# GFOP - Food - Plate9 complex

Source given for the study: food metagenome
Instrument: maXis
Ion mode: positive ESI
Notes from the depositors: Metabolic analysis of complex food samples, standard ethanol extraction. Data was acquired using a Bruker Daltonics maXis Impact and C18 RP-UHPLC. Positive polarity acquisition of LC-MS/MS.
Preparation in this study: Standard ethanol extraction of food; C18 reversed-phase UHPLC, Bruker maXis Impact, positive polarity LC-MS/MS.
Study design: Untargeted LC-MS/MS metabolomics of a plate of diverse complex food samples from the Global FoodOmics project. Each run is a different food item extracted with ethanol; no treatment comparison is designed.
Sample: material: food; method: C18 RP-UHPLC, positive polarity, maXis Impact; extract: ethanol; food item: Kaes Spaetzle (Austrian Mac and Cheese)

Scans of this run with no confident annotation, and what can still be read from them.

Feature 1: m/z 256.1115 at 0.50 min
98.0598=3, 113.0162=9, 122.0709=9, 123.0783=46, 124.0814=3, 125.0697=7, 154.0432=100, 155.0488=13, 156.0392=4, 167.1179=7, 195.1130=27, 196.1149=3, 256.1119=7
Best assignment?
Small ions: 167.1179 C9H15N2O+, 122.0709 C6H8N3+. Candidate ion formulas, none certain: C11H18N3O2S+ (score 0.50, explains 67%).

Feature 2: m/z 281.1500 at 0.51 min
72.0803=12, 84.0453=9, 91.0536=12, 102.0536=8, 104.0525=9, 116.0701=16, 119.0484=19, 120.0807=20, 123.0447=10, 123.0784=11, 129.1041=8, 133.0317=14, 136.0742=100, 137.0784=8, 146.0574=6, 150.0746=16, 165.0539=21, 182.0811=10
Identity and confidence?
The ion is C14H21N2O4+. This scan alone may not settle the call.

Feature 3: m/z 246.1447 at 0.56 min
70.0645=11 [C4H8N+], 84.0436=9 [C4H6NO+], 84.0796=22 [C5H10N+], 86.0948=16, 98.0237=9 [C4H4NO2+], 110.0235=55 [C5H4NO2+], 110.0723=19, 113.1073=60 [C6H13N2+], 120.0811=17 [C8H10N+], 124.0383=22 [C6H6NO2+], 129.1021=13 [C6H13N2O+], 141.1014=100 [C7H13N2O+], 142.1078=11, 154.0508=12, 166.0859=39 [C9H12NO2+ loss of CH8N2O2], 181.0996=7, 187.1070=13 [C8H15N2O3+ loss of C2H5NO], 212.0920=12
What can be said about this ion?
[M+H]+ of C10H19N3O4; a weak lead is Asn-Leu, CC(C)CC(NC(=O)C(N)CC(N)=O)C(=O)O or something close to it. Likely class: Carboxylic acids and derivatives.
Chance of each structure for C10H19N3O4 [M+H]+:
  Asn-Leu, CC(C)CC(NC(=O)C(N)CC(N)=O)C(=O)O 0.61
  Asparaginyl-Isoleucine, CCC(C)C(NC(=O)C(N)CC(N)=O)C(=O)O 0.04
  something else 0.35

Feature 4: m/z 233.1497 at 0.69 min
74.0602=63 [C3H8NO+], 84.0815=8 [C5H10N+], 85.0290=11 [C4H5O2+], 86.0960=100 [C5H12N+], 110.0674=6, 120.0797=23 [C8H10N+], 130.0663=10, 132.1013=27 [C6H14NO2+], 136.0757=7 [C8H10NO+ loss of C2H11NO3], 147.0452=6, 147.1100=5, 169.1345=10, 187.1466=7
What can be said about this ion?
[M+H]+ of C10H20N2O4; a weak lead is Threonylleucine, CC(C)CC(NC(=O)C(N)C(C)O)C(=O)O or something close to it. Likely class: Carboxylic acids and derivatives.
Chance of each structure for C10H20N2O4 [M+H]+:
  Threonylleucine, CC(C)CC(NC(=O)C(N)C(C)O)C(=O)O 0.49
  Thr-Ile, CCC(C)C(NC(=O)C(N)C(C)O)C(=O)O 0.07
  something else 0.44

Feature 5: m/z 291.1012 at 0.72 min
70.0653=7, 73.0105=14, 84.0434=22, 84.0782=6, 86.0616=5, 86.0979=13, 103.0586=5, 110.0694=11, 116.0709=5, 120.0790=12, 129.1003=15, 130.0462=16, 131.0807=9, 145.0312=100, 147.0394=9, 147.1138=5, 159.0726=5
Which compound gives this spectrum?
Small ions: 131.0807 C5H11N2O2+, 116.0709 C5H10NO2+, 70.0653 C4H8N+. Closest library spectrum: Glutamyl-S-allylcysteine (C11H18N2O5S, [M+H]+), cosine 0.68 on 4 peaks; too weak to name it.

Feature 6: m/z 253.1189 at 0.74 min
60.0435=4, 84.0443=3, 84.0793=4, 103.0539=5 [C8H7+], 110.0665=6, 119.0501=6, 120.0802=100 [C8H10N+], 121.0837=4, 123.0780=4, 131.0487=5 [C9H7O+], 136.0726=4, 144.0821=4, 147.0419=24, 148.1122=5 [C10H14N+], 166.0864=15 [C9H12NO2+ loss of C3H5NO2], 167.0938=3, 195.1091=3
Which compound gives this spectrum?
[M+H]+ of C12H16N2O4; a weak lead is Ser-phe, NC(CO)C(=O)NC(Cc1ccccc1)C(=O)O or something close to it. Likely class: Carboxylic acids and derivatives.
Chance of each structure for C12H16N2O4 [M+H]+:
  Ser-phe, NC(CO)C(=O)NC(Cc1ccccc1)C(=O)O 0.38
  H-Phe-Ser-OH, NC(Cc1ccccc1)C(=O)NC(CO)C(=O)O 0.03
  something else 0.59

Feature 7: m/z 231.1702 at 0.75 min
69.0700=9 [C5H9+], 70.0652=28 [C4H8N+], 72.0820=6, 74.0614=9, 84.0808=10 [C5H10N+], 85.0279=13 [C4H5O2+], 86.0965=100 [C5H12N+], 87.1006=7, 91.0488=5, 103.0543=6 [C8H7+], 110.0663=5, 116.0699=30 [C5H10NO2+], 120.0790=16, 130.0656=6, 130.0835=5, 142.1058=6
What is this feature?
[M+H]+ of C11H22N2O3; a weak lead is H-Ile-Val-OH, CCC(C)C(N)C(=O)NC(C(=O)O)C(C)C or something close to it. Likely class: Carboxylic acids and derivatives.
Chance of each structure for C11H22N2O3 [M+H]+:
  H-Ile-Val-OH, CCC(C)C(N)C(=O)NC(C(=O)O)C(C)C 0.11
  Leucylvaline, CC(C)CC(N)C(=O)NC(C(=O)O)C(C)C 0.09
  something else 0.80

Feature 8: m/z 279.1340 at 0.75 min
70.0622=7, 86.0952=7, 91.0542=27 [C7H7+], 103.0541=11 [C8H7+], 110.0709=6, 116.0703=22 [C5H10NO2+], 119.0484=16 [C8H7O+], 120.0813=23 [C8H10N+], 130.0673=9, 131.0472=14, 136.0757=100 [C8H10NO+], 157.0649=7 [C11H9O+], 172.0768=12, 175.0871=14 [C10H11N2O+], 182.0618=8, 189.0546=22 [C11H9O3+ loss of C3H10N2O], 200.0712=28, 201.0739=6
What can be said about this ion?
Likely tyrosyl-proline, NC(Cc1ccc(O)cc1)C(=O)N1CCCC1C(=O)O or a close isomer (C14H18N2O4, [M+H]+). Likely class: Carboxylic acids and derivatives. This scan alone may not settle the call.
Chance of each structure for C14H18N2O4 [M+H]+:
  tyrosyl-proline, NC(Cc1ccc(O)cc1)C(=O)N1CCCC1C(=O)O 0.74
  something else 0.26

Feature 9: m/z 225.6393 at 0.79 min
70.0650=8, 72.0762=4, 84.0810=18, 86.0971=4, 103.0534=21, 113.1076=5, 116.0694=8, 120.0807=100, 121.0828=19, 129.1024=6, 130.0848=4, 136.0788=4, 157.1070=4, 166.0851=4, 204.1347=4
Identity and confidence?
Unassigned.

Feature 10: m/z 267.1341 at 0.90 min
74.0604=13 [C3H8NO+], 98.0614=5, 117.0630=4, 120.0807=100 [C8H10N+], 121.0831=8, 129.1015=9 [C6H13N2O+], 136.0744=7 [C8H10NO+], 144.0790=4, 146.0597=6 [C9H8NO+], 149.0135=4, 158.0977=5, 166.0855=21 [C9H12NO2+], 166.1206=5, 167.0194=5, 175.1162=4, 183.1478=32 [C10H19N2O+ loss of C3O3], 211.1432=34 [C11H19N2O2+ loss of C2O2], 253.1654=5
Best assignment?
Tentative composition C13H19N2O4+. This ion alone may not settle the call.

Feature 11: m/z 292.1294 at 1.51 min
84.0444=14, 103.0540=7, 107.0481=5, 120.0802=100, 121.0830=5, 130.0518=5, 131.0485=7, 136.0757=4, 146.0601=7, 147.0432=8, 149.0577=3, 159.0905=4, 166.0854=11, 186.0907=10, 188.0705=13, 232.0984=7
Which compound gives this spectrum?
Candidate ion formulas, none certain: C14H18N3O4+ (score 0.77, explains 82%). The first would be C14H17N3O4 as [M+H]+. Under C14H18N3O4+: peaks explained: 188.0705 C11H10NO2+, 186.0907 C12H12NO+, 166.0854 C9H12NO2+, 147.0432 C9H7O2+, 146.0601 C9H8NO+, 136.0757 C8H10NO+, 131.0485 C9H7O+, 120.0802 C8H10N+, 107.0481 C7H7O+, 103.0540 C8H7+, 84.0444 C4H6NO+.

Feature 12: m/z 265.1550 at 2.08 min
72.0814=34 [C4H10N+], 103.0549=6 [C8H7+], 116.0696=8 [C5H10NO2+], 117.0316=4, 120.0806=100 [C8H10N+], 121.0857=5, 131.0483=5 [C9H7O+], 145.0247=6, 149.0155=6, 149.0593=6 [C9H9O2+], 166.0863=10 [C9H12NO2+ loss of C5H9NO], 167.0226=4, 177.0565=11
Best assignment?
Likely formula C14H20N2O3 ([M+H]+, ion C14H21N2O3+). Likely class: Carboxylic acids and derivatives.
Chance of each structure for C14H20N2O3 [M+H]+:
  Valylphenylalanine, CC(C)C(N)C(=O)NC(Cc1ccccc1)C(=O)O 0.10
  something else 0.90

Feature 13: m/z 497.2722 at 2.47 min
127.0874=21, 133.0608=6 [C4H9N2O3+], 155.0822=37, 156.0871=6, 213.0892=13 [C12H11N3O+•], 230.1127=100 [C9H16N3O4+], 231.1179=12, 240.1735=5 [C17H22N+]
Best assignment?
[M+H]+ of C22H36N6O7; a weak lead is CCC(C)C(NC(=O)C1CCCN1C(=O)CN)C(=O)N1CCCC1C(=O)NC(CC(N)=O)C(=O)O or something close to it. Likely class: Polypeptides.
Chance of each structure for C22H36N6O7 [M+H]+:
  CCC(C)C(NC(=O)C1CCCN1C(=O)CN)C(=O)N1CCCC1C(=O)NC(CC(N)=O)C(=O)O 0.30
  CC(C)CC(NC(=O)C1CCCN1C(=O)CN)C(=O)N1CCCC1C(=O)NC(CC(N)=O)C(=O)O (in silico) 0.10
  something else 0.60

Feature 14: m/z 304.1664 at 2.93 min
70.0636=6, 84.0797=13 [C5H10N+], 86.0956=7 [C5H12N+], 112.0872=7 [C5H10N3+], 118.0633=5, 120.0807=5 [C8H10N+], 129.1027=6 [C6H13N2O+], 130.0646=8 [C9H8N+], 132.0797=10 [C9H10N+], 132.1011=9 [C6H14NO2+], 144.0791=9, 146.0602=36 [C9H8NO+], 159.0905=25 [C10H11N2+], 160.0949=6, 170.0618=9, 188.0707=100 [C11H10NO2+], 189.0717=11, 205.0979=8
Best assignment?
[M+H]+ of C16H21N3O3; a weak lead is Val-trp, CC(C)C(N)C(=O)NC(Cc1c[nH]c2ccccc12)C(=O)O or something close to it. Likely class: Carboxylic acids and derivatives.
Chance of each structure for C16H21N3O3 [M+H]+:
  Val-trp, CC(C)C(N)C(=O)NC(Cc1c[nH]c2ccccc12)C(=O)O 0.61
  2-(2-aminopentanoylamino)-3-(1H-indol-3-yl)propanoic acid, CCCC(N)C(=O)NC(Cc1c[nH]c2ccccc12)C(=O)O 0.07
  tryptophylvaline, CC(C)C(NC(=O)C(N)Cc1c[nH]c2ccccc12)C(=O)O 0.04
  something else 0.28

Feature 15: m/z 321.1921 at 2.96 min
70.0653=17 [C4H8N+], 84.0814=44 [C5H10N+], 86.0962=13 [C5H12N+], 110.0707=100 [C5H8N3+], 120.0807=13 [C8H10N+], 129.1022=21 [C6H13N2O+], 130.0492=9 [C5H8NO3+], 156.0814=7 [C11H10N+], 166.0609=22 [C7H8N3O2+], 176.1182=15 [C10H14N3+], 178.1304=13, 183.1481=11 [C10H19N2O+], 231.1238=31 [C12H15N4O+ loss of C4H10O2], 233.1381=8 [C12H17N4O+ loss of C4H8O2], 234.1235=11 [C12H16N3O2+ loss of C4H9NO], 235.1206=11 [C13H17NO3+•], 251.1521=18 [C14H21NO3+•], 263.1394=20 [C14H19N2O3+ loss of C2H6N2]
Annotation?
Tentative composition C16H25N4O3+. This ion alone may not settle the call.

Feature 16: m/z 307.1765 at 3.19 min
70.0634=10, 84.0806=10 [C5H10N+], 110.0720=17, 117.0320=7, 120.0799=18 [C8H10N+], 129.1022=30 [C6H13N2O+], 136.0714=8 [C3H10N3O3+], 141.1071=7, 145.0268=33, 166.0616=7 [C7H8N3O2+], 176.1197=6, 177.0536=100 [C10H9O3+], 178.0581=11, 189.0537=9 [C11H9O3+], 231.1213=7, 248.1270=7 [C14H18NO3+ loss of CH5N3], 251.0917=6, 254.1610=6
What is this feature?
[M+H]+ of C15H22N4O3; best candidate, uncertain: Feruloyl agmatine, COc1cc(C=CC(=O)NCCCCNC(=N)N)ccc1O.
Chance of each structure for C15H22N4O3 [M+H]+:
  Feruloyl agmatine, COc1cc(C=CC(=O)NCCCCNC(=N)N)ccc1O 0.60
  something else 0.40

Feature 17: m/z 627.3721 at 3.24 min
169.1337=25 [C9H17N2O+], 183.1488=23 [C10H19N2O+], 197.1283=55 [C10H17N2O2+], 199.1085=12, 211.1435=30 [C11H19N2O2+], 217.1181=100 [C9H17N2O4+], 294.1809=20 [C15H24N3O3+], 310.2123=30 [C16H28N3O3+], 312.1915=77 [C15H26N3O4+], 313.1945=12, 318.1667=52, 383.2651=13 [C19H35N4O4+], 393.2474=19, 411.2601=91 [C20H35N4O5+], 412.2626=18, 528.3047=19, 624.0324=33, 627.3713=83 [precursor]
Which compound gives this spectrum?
[M+H]+ of C29H50N6O9; a weak lead is CCC(C)C(NC(=O)C1CCCN1C(=O)C(N)C(C)C)C(=O)NC(C(=O)N1CCCC1C(=O)NC(C(=O)O)C(C)O)C(C)O or something close to it. Likely class: Polypeptides.
Chance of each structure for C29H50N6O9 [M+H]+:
  CCC(C)C(NC(=O)C1CCCN1C(=O)C(N)C(C)C)C(=O)NC(C(=O)N1CCCC1C(=O)NC(C(=O)O)C(C)O)C(C)O 0.26
  CC(C)CC(NC(=O)C1CCCN1C(=O)C(N)C(C)C)C(=O)NC(C(=O)N1CCCC1C(=O)NC(C(=O)O)C(C)O)C(C)O (in silico) 0.06
  something else 0.68

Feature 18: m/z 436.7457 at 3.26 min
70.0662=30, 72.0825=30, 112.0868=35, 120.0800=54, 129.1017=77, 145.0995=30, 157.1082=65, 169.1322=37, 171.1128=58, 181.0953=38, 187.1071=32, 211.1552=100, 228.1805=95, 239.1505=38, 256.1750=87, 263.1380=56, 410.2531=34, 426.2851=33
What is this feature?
Small ions: 171.1128 C8H15N2O2+, 157.1082 C6H13N4O+, 129.1017 C6H13N2O+, 120.0800 C8H10N+, 112.0868 C5H10N3+. Possible markers: 120.0800 (phenylalanine immonium).

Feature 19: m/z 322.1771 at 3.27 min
70.0649=4, 72.0816=13 [C4H10N+], 84.0806=6 [C5H10N+], 86.0966=4 [C5H12N+], 110.0709=12 [C5H8N3+], 116.0701=4, 120.0803=59 [C8H10N+], 121.0821=4, 129.1017=100 [C6H13N2O+], 130.1012=5, 136.0735=5, 157.0979=8, 166.0856=16 [C9H12NO2+], 175.1169=5, 231.1233=7, 255.1521=3
Identity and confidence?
[M+H]+ of C16H23N3O4; a weak lead is Val-Gly-Phe, CC(C)C(N)C(=O)NCC(=O)NC(Cc1ccccc1)C(=O)O or something close to it. Likely class: Polypeptides.
Chance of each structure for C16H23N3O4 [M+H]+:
  Val-Gly-Phe, CC(C)C(N)C(=O)NCC(=O)NC(Cc1ccccc1)C(=O)O 0.65
  something else 0.35

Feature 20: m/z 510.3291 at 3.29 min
70.0662=5, 116.0703=10 [C5H10NO2+], 171.1493=22 [C9H19N2O+], 172.1539=3, 197.1295=5, 199.1443=28 [C10H19N2O2+], 200.1468=3, 213.1233=100 [C10H17N2O3+], 214.1272=17
What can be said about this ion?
Likely CC(C)C(N)C(=O)NC(C(=O)NC(C(=O)N1CCCC1C(=O)N1CCCC1C(=O)O)C(C)C)C(C)C or a close isomer (C25H43N5O6, [M+H]+). Likely class: Polypeptides.
Chance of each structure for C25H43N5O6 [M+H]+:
  CC(C)C(N)C(=O)NC(C(=O)NC(C(=O)N1CCCC1C(=O)N1CCCC1C(=O)O)C(C)C)C(C)C 0.77
  something else 0.23

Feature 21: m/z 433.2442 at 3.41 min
70.0661=10, 86.0959=16 [C5H12N+], 110.0711=8 [C5H8N3+], 116.0700=38 [C5H10NO2+], 120.0799=100 [C8H10N+], 121.0811=11, 129.1013=16 [C6H13N2O+], 132.1032=9, 136.0719=8 [C3H10N3O3+], 141.1004=9, 143.1166=7 [C7H15N2O+], 173.1266=9, 187.1075=38 [C8H15N2O3+], 188.1111=7, 201.1226=14 [C9H17N2O3+], 219.1489=68 [C13H19N2O+], 220.1516=10, 247.1430=24 [C14H19N2O2+]
Best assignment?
Likely CC(NC(=O)C(NC(=O)C(N)Cc1ccccc1)C(C)C)C(=O)N1CCCC1C(=O)O or a close isomer (C22H32N4O5, [M+H]+). Likely class: Polypeptides.
Chance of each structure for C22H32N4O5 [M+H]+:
  CC(NC(=O)C(NC(=O)C(N)Cc1ccccc1)C(C)C)C(=O)N1CCCC1C(=O)O 0.73
  something else 0.27

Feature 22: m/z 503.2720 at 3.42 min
84.0451=6 [C4H6NO+], 86.0958=29 [C5H12N+], 102.0553=14 [C4H8NO2+], 132.1015=29 [C6H14NO2+], 195.0761=4 [C9H11N2O3+], 197.1287=33 [C10H17N2O2+], 201.1228=7 [C9H17N2O3+], 213.0863=8 [C9H13N2O4+], 215.1390=61 [C10H19N2O3+], 216.1416=9, 229.1188=4, 231.0978=15 [C9H15N2O5+], 241.0818=9 [C10H13N2O5+], 243.1342=100 [C11H19N2O4+], 244.1370=16, 259.0924=12 [C10H15N2O6+], 261.1435=9 [C11H21N2O5+], 372.1767=11 [C16H26N3O7+]
What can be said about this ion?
[M+H]+ of C22H38N4O9; a weak lead is CC(C)CC(N)C(=O)NC(CCC(=O)O)C(=O)NC(CCC(=O)O)C(=O)NC(CC(C)C)C(=O)O or something close to it. Likely class: Polypeptides.
Chance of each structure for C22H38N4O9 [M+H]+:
  CC(C)CC(N)C(=O)NC(CCC(=O)O)C(=O)NC(CCC(=O)O)C(=O)NC(CC(C)C)C(=O)O 0.34
  something else 0.66

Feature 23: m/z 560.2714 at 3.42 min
70.0652=5 [C4H8N+], 120.0806=13 [C8H10N+], 141.1020=24 [C7H13N2O+], 169.0974=41 [C8H13N2O2+], 170.0996=4, 217.1328=8 [C13H17N2O+], 245.1130=100 [C10H17N2O5+], 246.1159=13, 298.1538=4 [C17H20N3O2+], 316.1664=9, 392.1822=11, 393.1881=4, 489.2325=4, 560.2728=15 [precursor]
What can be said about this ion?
Likely CC(N)C(=O)N1CCCC1C(=O)NC(Cc1ccccc1)C(=O)N1CCCC1C(=O)NC(CCC(=O)O)C(=O)O or a close isomer (C27H37N5O8, [M+H]+). Likely class: Polypeptides.
Chance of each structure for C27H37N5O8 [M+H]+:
  CC(N)C(=O)N1CCCC1C(=O)NC(Cc1ccccc1)C(=O)N1CCCC1C(=O)NC(CCC(=O)O)C(=O)O 0.78
  something else 0.22

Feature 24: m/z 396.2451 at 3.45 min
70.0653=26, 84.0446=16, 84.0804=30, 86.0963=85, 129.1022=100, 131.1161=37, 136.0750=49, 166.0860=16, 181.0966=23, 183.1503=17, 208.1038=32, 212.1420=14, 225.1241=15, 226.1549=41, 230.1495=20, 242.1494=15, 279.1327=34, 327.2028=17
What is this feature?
Small ions: 129.1022 C6H13N2O+, 86.0963 C5H12N+, 84.0804 C5H10N+, 84.0446 C4H6NO+, 70.0653 C4H8N+. Possible markers: 86.0963 (leucine or isoleucine immonium), 84.0804 (lysine or pipecolate immonium), 84.0446 (glutamate or glutamine fragment).

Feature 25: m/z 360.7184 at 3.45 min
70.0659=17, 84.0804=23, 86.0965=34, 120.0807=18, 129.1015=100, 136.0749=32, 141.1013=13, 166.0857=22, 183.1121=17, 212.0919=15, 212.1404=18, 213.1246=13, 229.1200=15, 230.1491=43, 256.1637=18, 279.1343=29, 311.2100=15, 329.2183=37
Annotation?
Small ions: 120.0807 C8H10N+, 86.0965 C5H12N+, 84.0804 C5H10N+. Possible markers: 120.0807 (phenylalanine immonium), 86.0965 (leucine or isoleucine immonium), 84.0804 (lysine or pipecolate immonium).
